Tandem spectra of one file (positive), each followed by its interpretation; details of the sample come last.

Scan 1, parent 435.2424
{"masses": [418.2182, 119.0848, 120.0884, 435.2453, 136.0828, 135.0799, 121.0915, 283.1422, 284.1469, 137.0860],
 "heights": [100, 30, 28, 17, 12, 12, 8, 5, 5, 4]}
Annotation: Losses from the precursor: NH3 to 418.2182. Tentative formulas, best first: C18H35N4O8+, score 0.45; C21H36N2NaO6+, score 0.15. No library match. Retention time: 40 s.

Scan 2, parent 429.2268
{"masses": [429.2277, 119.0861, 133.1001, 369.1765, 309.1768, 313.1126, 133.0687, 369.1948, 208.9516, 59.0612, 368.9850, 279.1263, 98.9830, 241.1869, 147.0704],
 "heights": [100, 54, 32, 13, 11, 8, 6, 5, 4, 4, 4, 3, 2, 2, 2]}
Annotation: Ion formula probably C25H33O6+. A better scan would help confirm this. Estimated probability 0.60. Retention time: 48 s.
Peaks: 429.2277: precursor; 133.1001: C10H13+; 119.0861: C9H11+

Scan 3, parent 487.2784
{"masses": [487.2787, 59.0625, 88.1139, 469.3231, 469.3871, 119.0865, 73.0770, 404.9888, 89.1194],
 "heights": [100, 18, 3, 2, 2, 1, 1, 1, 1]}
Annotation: By mass alone: 119.0865 C9H11+, 73.0770 C3H9N2+. No confident formula. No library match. Retention time: 51 s.

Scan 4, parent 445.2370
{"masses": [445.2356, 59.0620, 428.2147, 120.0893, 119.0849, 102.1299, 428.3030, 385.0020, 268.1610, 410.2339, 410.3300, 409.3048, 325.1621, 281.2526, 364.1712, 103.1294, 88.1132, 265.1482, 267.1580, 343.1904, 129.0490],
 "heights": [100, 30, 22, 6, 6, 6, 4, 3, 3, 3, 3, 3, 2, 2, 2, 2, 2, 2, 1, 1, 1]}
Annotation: By mass alone: 119.0849 C9H11+, 88.1132 C5H14N+. No confident formula. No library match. Retention time: 58 s.

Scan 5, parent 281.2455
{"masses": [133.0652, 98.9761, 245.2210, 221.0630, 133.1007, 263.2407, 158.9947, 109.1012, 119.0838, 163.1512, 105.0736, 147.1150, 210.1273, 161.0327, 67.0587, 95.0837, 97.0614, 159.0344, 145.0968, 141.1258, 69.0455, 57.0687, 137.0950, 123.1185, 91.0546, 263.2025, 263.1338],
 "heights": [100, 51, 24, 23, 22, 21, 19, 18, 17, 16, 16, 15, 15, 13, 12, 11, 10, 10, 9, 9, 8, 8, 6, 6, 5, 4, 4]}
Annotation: C18H33O2+; most likely C18H32O2 as [M+H]+. No structure assigned. Retention time: 60 s.

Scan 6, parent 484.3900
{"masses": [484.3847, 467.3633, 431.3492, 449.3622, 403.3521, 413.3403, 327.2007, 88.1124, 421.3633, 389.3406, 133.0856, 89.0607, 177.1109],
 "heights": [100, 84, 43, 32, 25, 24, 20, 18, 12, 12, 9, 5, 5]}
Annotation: Losses from the precursor: NH3 to 467.3633. By mass alone: 89.0607 C4H9O2+, 88.1124 C5H14N+. No confident formula. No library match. Retention time: 67 s.

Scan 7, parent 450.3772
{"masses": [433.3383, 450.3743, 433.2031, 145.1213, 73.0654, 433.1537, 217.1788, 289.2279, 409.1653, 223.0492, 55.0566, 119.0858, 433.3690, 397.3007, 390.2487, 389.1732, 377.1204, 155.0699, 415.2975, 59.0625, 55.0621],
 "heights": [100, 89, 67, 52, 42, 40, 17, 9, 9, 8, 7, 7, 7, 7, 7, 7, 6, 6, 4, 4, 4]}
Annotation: By mass alone: 119.0858 C9H11+, 73.0654 C4H9O+. No confident formula. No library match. Retention time: 81 s.

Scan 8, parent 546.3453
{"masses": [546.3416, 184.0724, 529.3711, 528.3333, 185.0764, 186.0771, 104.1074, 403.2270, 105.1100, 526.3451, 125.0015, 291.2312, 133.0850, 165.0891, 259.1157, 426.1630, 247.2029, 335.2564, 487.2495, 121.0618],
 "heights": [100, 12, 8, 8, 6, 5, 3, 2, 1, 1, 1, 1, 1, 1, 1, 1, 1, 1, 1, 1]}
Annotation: Ion formula probably C28H51NO7P+. The selected precursor is its M+2 isotope peak. Retention time: 82 s.

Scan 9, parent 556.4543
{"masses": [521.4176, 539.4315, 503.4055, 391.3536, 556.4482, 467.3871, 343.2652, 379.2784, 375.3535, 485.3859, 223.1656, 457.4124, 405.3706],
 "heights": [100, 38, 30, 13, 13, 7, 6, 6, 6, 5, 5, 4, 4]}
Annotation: Losses from the precursor: NH3 to 539.4315, H2O + NH3 to 521.4176. No confident formula. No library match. Retention time: 84 s.

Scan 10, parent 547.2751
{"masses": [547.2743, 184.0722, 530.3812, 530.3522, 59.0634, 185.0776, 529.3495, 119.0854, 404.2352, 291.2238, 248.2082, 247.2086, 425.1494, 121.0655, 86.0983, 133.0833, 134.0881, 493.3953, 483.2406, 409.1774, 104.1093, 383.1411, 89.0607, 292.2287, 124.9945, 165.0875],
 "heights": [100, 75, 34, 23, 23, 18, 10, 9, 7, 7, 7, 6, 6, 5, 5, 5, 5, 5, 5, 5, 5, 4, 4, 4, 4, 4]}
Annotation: By mass alone: 121.0655 C8H9O+, 119.0854 C9H11+, 89.0607 C4H9O2+. No confident formula. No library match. Retention time: 89 s.

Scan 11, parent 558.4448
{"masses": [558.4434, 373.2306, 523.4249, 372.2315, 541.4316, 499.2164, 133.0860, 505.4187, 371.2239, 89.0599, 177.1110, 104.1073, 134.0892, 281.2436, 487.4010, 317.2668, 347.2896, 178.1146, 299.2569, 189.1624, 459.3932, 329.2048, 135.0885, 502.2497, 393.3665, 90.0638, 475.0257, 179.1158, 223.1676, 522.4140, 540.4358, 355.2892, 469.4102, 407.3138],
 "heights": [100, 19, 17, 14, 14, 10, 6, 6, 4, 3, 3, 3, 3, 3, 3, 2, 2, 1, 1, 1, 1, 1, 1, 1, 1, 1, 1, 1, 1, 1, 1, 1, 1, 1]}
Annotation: Ion formula probably C28H62NO9+. The selected precursor is its M+2 isotope peak. Retention time: 95 s.

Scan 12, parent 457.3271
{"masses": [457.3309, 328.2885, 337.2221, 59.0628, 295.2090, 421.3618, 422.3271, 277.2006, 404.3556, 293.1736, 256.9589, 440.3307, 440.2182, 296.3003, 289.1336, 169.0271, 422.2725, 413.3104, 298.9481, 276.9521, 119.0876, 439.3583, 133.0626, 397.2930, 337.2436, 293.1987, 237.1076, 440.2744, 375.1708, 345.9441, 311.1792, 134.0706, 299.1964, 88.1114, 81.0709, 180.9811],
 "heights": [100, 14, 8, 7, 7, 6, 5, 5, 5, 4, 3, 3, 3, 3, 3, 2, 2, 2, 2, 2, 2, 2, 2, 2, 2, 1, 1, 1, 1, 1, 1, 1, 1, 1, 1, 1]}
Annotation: Losses from the precursor: C5H7NO3 to 328.2885. By mass alone: 88.1114 C5H14N+, 81.0709 C6H9+. No confident formula. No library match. Retention time: 96 s.

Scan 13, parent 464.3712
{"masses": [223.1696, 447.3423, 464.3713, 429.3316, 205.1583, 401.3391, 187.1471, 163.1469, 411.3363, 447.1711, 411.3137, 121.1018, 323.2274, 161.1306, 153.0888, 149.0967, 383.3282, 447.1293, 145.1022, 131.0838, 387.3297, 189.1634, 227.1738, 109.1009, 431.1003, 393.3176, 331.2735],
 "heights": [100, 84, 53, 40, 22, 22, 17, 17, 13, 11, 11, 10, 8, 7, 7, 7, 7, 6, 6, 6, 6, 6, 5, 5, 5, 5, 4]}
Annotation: C28H50NO4+; most likely C28H46O4 as [M+NH4]+. No structure assigned. Estimated probability 0.75. Retention time: 98 s.
Peaks: 464.3713: precursor; 401.3391: C27H45O2+; 393.3176: C28H41O+; 383.3282: C27H43O+; 223.1696: C14H23O2+; 205.1583: C14H21O+; 189.1634: C14H21+; 187.1471: C14H19+; 163.1469: C12H19+; 149.0967: C10H13O+; 145.1022: C11H13+; 121.1018: C9H13+; 109.1009: C8H13+

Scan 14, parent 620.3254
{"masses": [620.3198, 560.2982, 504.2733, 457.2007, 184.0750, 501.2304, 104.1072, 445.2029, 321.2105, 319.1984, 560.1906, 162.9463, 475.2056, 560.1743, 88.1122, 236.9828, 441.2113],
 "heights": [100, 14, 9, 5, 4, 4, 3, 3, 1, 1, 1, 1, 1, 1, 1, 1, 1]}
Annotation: By mass alone: 104.1072 C5H14NO+, 88.1122 C5H14N+. Possible markers: 104.1072 (choline). No confident formula. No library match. Retention time: 110 s.

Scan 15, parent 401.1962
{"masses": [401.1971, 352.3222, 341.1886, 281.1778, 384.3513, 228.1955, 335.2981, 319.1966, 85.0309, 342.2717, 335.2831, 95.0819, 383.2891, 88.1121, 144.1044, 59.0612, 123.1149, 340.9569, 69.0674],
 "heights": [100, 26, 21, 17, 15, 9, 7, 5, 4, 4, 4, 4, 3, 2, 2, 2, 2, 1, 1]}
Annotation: By mass alone: 88.1121 C5H14N+, 59.0612 C2H7N2+. No confident formula. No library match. Retention time: 111 s.

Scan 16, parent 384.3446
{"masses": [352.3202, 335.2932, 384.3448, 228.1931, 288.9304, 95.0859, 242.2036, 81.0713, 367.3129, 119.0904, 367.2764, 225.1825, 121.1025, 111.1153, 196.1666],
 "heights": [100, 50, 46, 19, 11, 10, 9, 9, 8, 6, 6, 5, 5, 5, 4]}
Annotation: C23H46NO3+; most likely C23H45NO3 as [M+H]+. No structure assigned. Likely class: Fatty Acyls. A better scan would help confirm this. Estimated probability 0.87. Retention time: 114 s.
Peaks: 384.3448: precursor; 352.3202: C22H42NO2+; 335.2932: C22H39O2+; 95.0859: C7H11+
Chance of each structure for C23H45NO3 [M+H]+: Serinolamide A, CCCCCCCCCCCCCC=CCCC(=O)N(C)C(CO)COC 0.33; methyl 4-(octadecylamino)-4-oxobutanoate, CCCCCCCCCCCCCCCCCCNC(=O)CCC(=O)OC 0.03; none of these 0.64

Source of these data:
Method: positive mode
Run type: pooled QC
Study: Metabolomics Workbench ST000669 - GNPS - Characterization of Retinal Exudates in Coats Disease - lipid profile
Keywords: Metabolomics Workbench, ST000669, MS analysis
